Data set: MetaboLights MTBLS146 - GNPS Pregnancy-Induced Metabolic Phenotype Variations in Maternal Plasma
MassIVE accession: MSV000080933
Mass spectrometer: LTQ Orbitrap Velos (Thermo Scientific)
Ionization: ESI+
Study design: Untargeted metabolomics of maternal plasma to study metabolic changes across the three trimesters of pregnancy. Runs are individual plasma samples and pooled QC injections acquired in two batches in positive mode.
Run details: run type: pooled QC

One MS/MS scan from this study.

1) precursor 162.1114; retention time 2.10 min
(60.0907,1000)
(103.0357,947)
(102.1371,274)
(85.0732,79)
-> Ion formula probably C7H16NO3+. A better scan would help confirm this. Much of the strong signal is not assigned to this ion.
